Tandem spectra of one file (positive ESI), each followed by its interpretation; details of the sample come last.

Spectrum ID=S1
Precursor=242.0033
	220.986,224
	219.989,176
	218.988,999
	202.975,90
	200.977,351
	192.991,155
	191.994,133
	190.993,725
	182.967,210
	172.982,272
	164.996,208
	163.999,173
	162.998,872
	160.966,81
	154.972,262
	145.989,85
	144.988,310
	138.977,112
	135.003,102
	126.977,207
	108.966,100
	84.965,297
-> Likely inorganic or metal-containing ion. Confidence 0.80. Observed at 0.3 min.

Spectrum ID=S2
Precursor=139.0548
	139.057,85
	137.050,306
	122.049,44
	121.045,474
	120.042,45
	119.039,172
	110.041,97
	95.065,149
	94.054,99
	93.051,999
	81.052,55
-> Mass differences fit H2O to 121.045, CO2 to 95.065. Observed at 0.4 min.

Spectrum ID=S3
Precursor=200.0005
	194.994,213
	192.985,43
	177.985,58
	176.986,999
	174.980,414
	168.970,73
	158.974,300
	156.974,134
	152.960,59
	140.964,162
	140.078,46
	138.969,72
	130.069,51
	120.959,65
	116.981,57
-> Likely inorganic or metal-containing ion. Confidence 0.80. Observed at 1.0 min.

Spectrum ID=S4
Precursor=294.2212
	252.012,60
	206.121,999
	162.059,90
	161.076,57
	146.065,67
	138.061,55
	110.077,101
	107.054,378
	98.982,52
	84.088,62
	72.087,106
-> Best ion formula, uncertain: C16H28N3O2+. A better scan would help confirm this. Some main peaks are unassigned, so the spectrum may be mixed. Observed at 0.9 min.

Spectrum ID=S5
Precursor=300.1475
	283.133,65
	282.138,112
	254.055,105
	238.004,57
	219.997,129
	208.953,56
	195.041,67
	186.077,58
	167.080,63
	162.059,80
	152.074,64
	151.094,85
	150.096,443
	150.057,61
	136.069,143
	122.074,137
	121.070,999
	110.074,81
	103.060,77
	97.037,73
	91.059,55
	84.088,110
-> Best ion formula, uncertain: C14H22NO6+. A better scan would help confirm this. Observed at 0.7 min.

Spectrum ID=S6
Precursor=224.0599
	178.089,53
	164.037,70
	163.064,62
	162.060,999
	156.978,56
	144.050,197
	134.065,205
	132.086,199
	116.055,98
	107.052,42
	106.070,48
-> Best ion formula, uncertain: C7H14NO5S+. Another ion of the same compound would help confirm this. Confidence 0.65. Observed at 0.8 min.
Fragment ions: 164.037 C5H10NO3S+ | 162.060 C6H12NO2S+ | 144.050 C6H10NOS+ | 134.065 C5H12NOS+ | 116.055 C5H10NS+ | 107.052 C4H11OS+ | 106.070 C4H12NS+

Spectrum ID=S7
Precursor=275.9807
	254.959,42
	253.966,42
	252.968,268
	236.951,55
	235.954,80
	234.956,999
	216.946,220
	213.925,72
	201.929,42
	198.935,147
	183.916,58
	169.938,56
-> Likely inorganic or metal-containing ion. Confidence 0.80. Observed at 0.1 min.

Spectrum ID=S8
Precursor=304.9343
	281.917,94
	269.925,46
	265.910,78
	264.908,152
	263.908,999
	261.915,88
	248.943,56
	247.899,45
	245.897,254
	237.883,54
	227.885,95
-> Likely inorganic or metal-containing ion. Confidence 0.80. Observed at 0.1 min.

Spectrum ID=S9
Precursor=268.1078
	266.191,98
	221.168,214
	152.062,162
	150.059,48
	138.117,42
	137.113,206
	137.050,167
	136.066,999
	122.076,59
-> Best ion formula, uncertain: C10H14N5O4+. A better scan would help confirm this. Some main peaks are unassigned, so the spectrum may be mixed. Observed at 0.6 min.

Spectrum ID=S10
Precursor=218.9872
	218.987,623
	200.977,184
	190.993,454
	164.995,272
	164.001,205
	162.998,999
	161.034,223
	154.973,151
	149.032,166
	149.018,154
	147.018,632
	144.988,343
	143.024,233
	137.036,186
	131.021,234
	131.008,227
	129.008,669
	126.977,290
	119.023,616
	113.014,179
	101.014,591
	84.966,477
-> Mass differences fit H2O to 200.977, CO to 190.993, C2H2O3 to 144.988. Observed at 0.3 min.

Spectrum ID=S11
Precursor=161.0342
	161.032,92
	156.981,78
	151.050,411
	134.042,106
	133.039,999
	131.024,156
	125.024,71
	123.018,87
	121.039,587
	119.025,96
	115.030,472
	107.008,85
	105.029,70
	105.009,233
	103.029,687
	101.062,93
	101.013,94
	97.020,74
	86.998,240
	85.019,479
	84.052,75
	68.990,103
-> Mass differences fit CO to 133.039, CH2O to 131.024, CH2O2 to 115.030. Formula candidates: C8H5N2O2+ (52% of fragment height). The first would be C8H4N2O2 as [M+H]+. Observed at 0.3 min.

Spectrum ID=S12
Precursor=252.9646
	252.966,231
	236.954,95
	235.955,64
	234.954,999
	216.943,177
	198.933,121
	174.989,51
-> Likely inorganic or metal-containing ion. Confidence 0.80. Observed at 1.3 min.

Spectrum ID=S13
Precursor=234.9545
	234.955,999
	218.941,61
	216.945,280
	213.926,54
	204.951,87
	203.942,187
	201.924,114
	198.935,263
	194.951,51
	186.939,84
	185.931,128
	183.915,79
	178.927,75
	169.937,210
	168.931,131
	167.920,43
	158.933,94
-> Likely inorganic or metal-containing ion. Confidence 0.80. Observed at 0.0 min.

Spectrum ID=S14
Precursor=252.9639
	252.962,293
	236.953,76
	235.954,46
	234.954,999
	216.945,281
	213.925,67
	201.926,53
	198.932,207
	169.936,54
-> Likely inorganic or metal-containing ion. Confidence 0.80. Observed at 0.0 min.

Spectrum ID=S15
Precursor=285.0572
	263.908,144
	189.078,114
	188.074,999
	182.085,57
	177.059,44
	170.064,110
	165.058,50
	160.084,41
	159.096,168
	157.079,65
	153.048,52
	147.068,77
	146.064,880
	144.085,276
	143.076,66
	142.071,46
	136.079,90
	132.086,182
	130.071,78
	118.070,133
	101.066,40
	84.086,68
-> The ion is C11H13N2O5S+. Some main peaks are unassigned, so the spectrum may be mixed. Observed at 0.9 min.

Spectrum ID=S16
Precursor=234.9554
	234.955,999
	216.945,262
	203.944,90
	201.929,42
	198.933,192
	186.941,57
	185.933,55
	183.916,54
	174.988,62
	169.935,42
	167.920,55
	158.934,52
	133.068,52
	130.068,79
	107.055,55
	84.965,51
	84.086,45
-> Likely inorganic or metal-containing ion. Confidence 0.80. Observed at 1.4 min.

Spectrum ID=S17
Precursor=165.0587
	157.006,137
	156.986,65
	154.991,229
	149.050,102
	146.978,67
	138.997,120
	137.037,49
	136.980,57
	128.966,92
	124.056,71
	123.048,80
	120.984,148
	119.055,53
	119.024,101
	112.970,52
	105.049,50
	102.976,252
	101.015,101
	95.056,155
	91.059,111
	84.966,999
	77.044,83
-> Likely inorganic or metal-containing ion. A better scan would help confirm this. Confidence 0.73. Observed at 0.5 min.

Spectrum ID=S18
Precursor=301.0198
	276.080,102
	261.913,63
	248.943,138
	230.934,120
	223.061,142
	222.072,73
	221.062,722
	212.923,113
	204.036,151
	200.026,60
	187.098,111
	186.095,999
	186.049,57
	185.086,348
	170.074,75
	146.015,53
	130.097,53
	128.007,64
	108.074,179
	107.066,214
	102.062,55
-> Mass differences fit SO3 to 221.062. Observed at 1.5 min.

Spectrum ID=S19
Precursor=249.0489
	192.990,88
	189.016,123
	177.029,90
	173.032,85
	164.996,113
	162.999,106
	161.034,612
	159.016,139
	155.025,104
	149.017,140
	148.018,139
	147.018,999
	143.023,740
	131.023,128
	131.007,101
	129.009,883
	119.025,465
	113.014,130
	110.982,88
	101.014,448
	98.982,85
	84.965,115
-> Likely calcium adduct ion: CaC11H14N2Cl+. Confidence 0.58. Observed at 0.4 min.

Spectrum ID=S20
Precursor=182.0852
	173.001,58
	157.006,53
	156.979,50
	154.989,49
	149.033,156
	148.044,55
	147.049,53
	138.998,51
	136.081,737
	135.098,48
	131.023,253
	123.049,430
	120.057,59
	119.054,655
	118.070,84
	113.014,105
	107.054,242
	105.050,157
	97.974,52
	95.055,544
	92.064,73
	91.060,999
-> Mass differences fit CH2O2 to 136.081, C2H5NO2 to 107.054. Formula candidates: C6H16NO3S+ (53% of fragment height). The first would be C6H15NO3S as [M+H]+. If C6H16NO3S+: main product ions: 148.044 C5H10NO2S+, 147.049 C6H11O2S+, 136.081 C5H14NOS+, 123.049 C4H11O2S+, 119.054 C5H11OS+, 118.070 C5H12NS+, 107.054 C4H11OS+, 91.060 C4H11S+. Observed at 0.4 min.

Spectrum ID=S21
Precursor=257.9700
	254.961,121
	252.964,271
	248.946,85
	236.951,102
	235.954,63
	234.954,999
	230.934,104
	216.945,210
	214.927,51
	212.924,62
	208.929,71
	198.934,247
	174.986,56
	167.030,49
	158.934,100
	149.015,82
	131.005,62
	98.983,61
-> Likely inorganic or metal-containing ion. Confidence 0.80. Observed at 0.1 min.

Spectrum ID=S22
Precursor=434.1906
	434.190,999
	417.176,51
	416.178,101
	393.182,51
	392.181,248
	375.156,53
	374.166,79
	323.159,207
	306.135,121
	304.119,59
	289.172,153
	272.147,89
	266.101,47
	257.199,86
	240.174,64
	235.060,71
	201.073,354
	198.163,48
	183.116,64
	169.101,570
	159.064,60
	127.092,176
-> C17H32N5O4S2+; most likely C17H31N5O4S2 as [M+H]+. No structure assigned. Confidence 0.83. Observed at 0.9 min.
Fragment ions: 434.190 precursor | 416.178 C17H30N5O3S2+ | 392.181 C15H30N5O3S2+ | 375.156 C15H27N4O3S2+ | 323.159 C12H27N4O2S2+ | 306.135 C12H24N3O2S2+ | 304.119 C12H22N3O2S2+ | 289.172 C12H25N4O2S+ | 266.101 C9H20N3O2S2+ | 257.199 C12H25N4O2+ | 201.073 C13H13S+ | 169.101 C13H13+

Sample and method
Organism: Mus musculus
Mass spectrometer: impact
Study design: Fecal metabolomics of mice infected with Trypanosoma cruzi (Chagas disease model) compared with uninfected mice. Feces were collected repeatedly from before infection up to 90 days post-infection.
Sample metadata: treatment: Trypanosoma cruzi infection (CL+Luc); time: day 35 post-infection; extract: 50% methanol; health: Chagas disease (infected); latitude and longitude as deposited: 32.84 N, 117.26 W; method: LC-MS C18 positive ESI, maXis Impact; infection phase: post; material: feces
Accession: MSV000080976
